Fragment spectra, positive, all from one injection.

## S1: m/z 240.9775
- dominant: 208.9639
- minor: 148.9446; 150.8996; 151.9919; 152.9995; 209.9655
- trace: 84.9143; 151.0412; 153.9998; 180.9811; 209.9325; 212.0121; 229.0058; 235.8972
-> Reads as inorganic or metal-containing ion. Eluted at 3.6 min.

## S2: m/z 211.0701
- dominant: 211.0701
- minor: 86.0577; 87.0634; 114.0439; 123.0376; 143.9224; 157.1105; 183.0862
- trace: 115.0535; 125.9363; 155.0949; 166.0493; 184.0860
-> Neutral losses: CH3NO to 166.0493. No confident formula. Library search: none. Eluted at 5.1 min.

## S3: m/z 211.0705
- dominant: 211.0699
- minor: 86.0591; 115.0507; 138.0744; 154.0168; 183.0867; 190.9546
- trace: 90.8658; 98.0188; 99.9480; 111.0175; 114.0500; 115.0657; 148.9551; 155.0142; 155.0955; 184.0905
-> Low-mass fragments fit 111.0175 C4H3N2O2+, 86.0591 C4H8NO+. No confident formula. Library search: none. Eluted at 5.1 min.

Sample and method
Species named by the depositors: Homo sapiens
Mass spectrometer: maXis
Preparation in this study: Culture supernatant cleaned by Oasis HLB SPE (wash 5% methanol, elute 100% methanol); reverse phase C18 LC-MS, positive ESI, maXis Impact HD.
This injection: extract: SPE, 100% methanol elution; strain: Staphylococcus epidermidis NIHLM023; material: culture supernatant; method: C18 reverse phase, positive ESI, maXis Impact HD; setting: aerobic; medium: tryptic soy broth
Data set: HMP cultures full set
Accession: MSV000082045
